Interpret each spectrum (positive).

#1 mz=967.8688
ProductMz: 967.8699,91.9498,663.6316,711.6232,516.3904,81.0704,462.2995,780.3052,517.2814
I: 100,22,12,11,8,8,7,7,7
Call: Tentative composition C61H116NaO6+. This scan alone may not settle the call. Eluted at 22.3 min. CE 27.5.

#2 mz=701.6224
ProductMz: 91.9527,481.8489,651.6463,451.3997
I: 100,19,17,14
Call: Ion formula C47H82NaO2+; adduct and structure open. Another ion of the same compound would help confirm this. Much of the strong signal is not assigned to this ion. Eluted at 22.3 min. CE 27.5.

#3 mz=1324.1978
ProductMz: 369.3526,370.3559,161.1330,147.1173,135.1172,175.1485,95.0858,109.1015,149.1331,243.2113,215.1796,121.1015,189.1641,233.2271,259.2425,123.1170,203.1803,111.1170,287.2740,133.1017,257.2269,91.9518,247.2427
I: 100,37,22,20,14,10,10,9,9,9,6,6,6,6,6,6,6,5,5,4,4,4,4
ion: -,-,C12H17+,C11H15+,C10H15+,C13H19+,C7H11+,C8H13+,C11H17+,C18H27+,C16H23+,C9H13+,C14H21+,C17H29+,C19H31+,C9H15+,C15H23+,C8H15+,C21H35+,C10H13+,C19H29+,-,C18H31+
Call: Tentative composition C90H156NaO4+. This scan alone may not settle the call. The spectrum may be mixed. Eluted at 22.3 min. CE 27.5.

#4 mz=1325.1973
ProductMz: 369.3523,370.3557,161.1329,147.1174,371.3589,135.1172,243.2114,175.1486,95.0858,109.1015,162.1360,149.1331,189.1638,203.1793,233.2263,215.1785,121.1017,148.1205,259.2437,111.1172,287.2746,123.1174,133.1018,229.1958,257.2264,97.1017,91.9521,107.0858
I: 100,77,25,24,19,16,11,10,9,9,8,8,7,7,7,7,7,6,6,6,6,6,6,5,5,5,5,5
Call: Tentative composition C90H156NaO4+. The selected precursor is its M+1 isotope peak. The spectrum may be mixed. Eluted at 22.3 min. CE 27.5.

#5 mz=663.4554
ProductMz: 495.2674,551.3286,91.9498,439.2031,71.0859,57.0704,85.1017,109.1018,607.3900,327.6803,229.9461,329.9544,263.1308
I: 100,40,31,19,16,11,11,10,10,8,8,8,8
ion: C30H40O4P+,C34H48O4P+,-,C26H32O4P+,C5H11+,C4H9+,C6H13+,C8H13+,C38H56O4P+,-,-,-,-
Call: [M+H]+ of C42H63O4P, probably Tris(2,4-di-tert-butylphenyl)phosphate, CC(C)(C)c1ccc(OP(=O)(Oc2ccc(C(C)(C)C)cc2C(C)(C)C)Oc2ccc(C(C)(C)C)cc2C(C)(C)C)c(C(C)(C)C)c1. Eluted at 22.3 min. CE 27.5.
Structure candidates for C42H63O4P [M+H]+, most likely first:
- Tris(2,4-di-tert-butylphenyl)phosphate, CC(C)(C)c1ccc(OP(=O)(Oc2ccc(C(C)(C)C)cc2C(C)(C)C)Oc2ccc(C(C)(C)C)cc2C(C)(C)C)c(C(C)(C)C)c1 (73%)
- tris(3,5-ditert-butylphenyl) phosphate, CC(C)(C)c1cc(OP(=O)(Oc2cc(C(C)(C)C)cc(C(C)(C)C)c2)Oc2cc(C(C)(C)C)cc(C(C)(C)C)c2)cc(C(C)(C)C)c1 (4%)
- other (23%)

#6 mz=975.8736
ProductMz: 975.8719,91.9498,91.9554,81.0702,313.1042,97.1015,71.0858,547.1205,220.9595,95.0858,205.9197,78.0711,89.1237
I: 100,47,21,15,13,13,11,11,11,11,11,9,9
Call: Tentative composition C63H116NaO5+. Another ion of the same compound would help confirm this. The spectrum may be mixed. Eluted at 22.3 min. CE 27.5.

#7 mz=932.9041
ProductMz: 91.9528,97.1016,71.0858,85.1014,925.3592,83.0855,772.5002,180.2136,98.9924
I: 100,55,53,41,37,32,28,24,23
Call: Fragments with one fitting formula: 97.1016 C7H13+, 85.1014 C6H13+, 83.0855 C6H11+, 71.0858 C5H11+. No formula scored well. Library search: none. Eluted at 22.3 min. CE 27.5.

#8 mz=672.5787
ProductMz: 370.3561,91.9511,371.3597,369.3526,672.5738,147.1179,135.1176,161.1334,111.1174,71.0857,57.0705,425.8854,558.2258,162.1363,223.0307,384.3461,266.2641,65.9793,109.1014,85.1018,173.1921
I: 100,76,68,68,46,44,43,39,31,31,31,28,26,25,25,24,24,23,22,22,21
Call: Tentative composition C45H76NaO2+. The selected precursor is its M+1 isotope peak. Eluted at 22.3 min. CE 27.5.

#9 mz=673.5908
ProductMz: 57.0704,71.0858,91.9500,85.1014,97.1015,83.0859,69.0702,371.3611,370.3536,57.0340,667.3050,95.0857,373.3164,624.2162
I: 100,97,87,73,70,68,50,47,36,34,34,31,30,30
ion: C4H9+,C5H11+,-,C6H13+,C7H13+,C6H11+,C5H9+,-,-,C3H5O+,-,C7H11+,-,-
Call: Tentative composition C47H77O2+. Another ion of the same compound would help confirm this. Eluted at 22.3 min. CE 27.5.

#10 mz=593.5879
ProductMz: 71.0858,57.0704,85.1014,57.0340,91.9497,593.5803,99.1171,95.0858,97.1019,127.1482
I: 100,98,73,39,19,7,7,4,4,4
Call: Candidate ion formulas, none certain: C39H77O3+ 0.82. If right, neutral C39H76O3, [M+H]+. If C39H77O3+: fragments: 127.1482 C9H19+, 99.1171 C7H15+, 97.1019 C7H13+, 95.0858 C7H11+, 85.1014 C6H13+, 71.0858 C5H11+, 57.0704 C4H9+, 57.0340 C3H5O+. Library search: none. Eluted at 22.3 min. CE 27.5.

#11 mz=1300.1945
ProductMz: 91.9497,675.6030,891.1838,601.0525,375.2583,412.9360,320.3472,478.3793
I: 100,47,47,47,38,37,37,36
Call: Tentative composition C88H156NaO4+. Another ion of the same compound would help confirm this. Much of the strong signal is not assigned to this ion. Eluted at 22.3 min. CE 27.5.

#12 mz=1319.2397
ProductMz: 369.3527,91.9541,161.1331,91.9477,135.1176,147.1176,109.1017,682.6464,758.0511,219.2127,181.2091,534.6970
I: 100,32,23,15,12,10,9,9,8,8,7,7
ion: C27H45+,-,C12H17+,-,C10H15+,C11H15+,C8H13+,-,-,C16H27+,-,-
Call: Tentative composition C90H160NO4+. Another ion of the same compound would help confirm this. Eluted at 22.3 min. CE 27.5.

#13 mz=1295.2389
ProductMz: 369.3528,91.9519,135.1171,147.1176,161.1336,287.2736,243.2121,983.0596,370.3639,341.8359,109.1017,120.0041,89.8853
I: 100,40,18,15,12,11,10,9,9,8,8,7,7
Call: Fragments with one fitting formula: 161.1336 C12H17+, 147.1176 C11H15+, 135.1171 C10H15+, 109.1017 C8H13+. No formula scored well. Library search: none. Eluted at 22.3 min. CE 27.5.

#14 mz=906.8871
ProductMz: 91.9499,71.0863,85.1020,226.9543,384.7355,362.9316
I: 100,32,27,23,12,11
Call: Fragments with one fitting formula: 85.1020 C6H13+, 71.0863 C5H11+. No formula scored well. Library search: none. Eluted at 22.3 min. CE 27.5.

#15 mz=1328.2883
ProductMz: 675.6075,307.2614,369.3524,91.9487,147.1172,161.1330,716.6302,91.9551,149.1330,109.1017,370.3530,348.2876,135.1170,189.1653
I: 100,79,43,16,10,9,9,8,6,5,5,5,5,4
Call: Fragments with one fitting formula: 161.1330 C12H17+, 149.1330 C11H17+, 147.1172 C11H15+, 109.1017 C8H13+. No formula scored well. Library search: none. The spectrum may be mixed. Eluted at 22.3 min. CE 27.5.

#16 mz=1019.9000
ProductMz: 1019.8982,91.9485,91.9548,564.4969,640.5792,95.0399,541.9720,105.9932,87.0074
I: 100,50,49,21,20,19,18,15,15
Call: Tentative composition C65H120NaO6+. Another ion of the same compound would help confirm this. Much of the strong signal is not assigned to this ion. Eluted at 22.3 min. CE 27.5.

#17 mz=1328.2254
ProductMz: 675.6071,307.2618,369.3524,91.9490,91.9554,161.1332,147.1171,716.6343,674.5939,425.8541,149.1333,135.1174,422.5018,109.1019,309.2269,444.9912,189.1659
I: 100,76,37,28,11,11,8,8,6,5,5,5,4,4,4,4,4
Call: Tentative composition C90H160NaO4+. Much of the strong signal is not assigned to this ion. Eluted at 22.4 min. CE 27.5.

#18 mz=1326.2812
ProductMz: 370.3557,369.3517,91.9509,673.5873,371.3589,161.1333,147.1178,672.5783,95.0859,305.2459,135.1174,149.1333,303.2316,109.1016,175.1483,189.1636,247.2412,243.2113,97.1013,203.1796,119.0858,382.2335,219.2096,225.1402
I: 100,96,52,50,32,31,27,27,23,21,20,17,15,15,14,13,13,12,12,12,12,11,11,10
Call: Fragments with one fitting formula: 161.1333 C12H17+, 149.1333 C11H17+, 147.1178 C11H15+, 135.1174 C10H15+, 119.0858 C9H11+, 109.1016 C8H13+, 97.1013 C7H13+, 95.0859 C7H11+. No formula scored well. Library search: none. Eluted at 22.4 min. CE 27.5.

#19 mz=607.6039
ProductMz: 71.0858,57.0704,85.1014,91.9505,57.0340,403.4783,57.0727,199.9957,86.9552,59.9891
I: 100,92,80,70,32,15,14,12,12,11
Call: Candidate ion formulas, none certain: C40H79O3+ 0.62. If right, neutral C40H78O3, [M+H]+. If C40H79O3+: assigned ions: 85.1014 C6H13+, 71.0858 C5H11+, 57.0704 C4H9+, 57.0340 C3H5O+. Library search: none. Eluted at 22.4 min. CE 27.5.

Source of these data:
Organism: Mus musculus
Instrument: Thermo Q Exactive Orbitrap
Study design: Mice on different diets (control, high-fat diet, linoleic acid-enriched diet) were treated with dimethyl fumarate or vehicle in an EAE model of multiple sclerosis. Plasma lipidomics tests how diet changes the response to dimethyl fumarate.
Material: blood plasma
Medium: control diet
Treatment: dimethyl fumarate
This injection: sample source: Plasma; diet: ctrl
Study: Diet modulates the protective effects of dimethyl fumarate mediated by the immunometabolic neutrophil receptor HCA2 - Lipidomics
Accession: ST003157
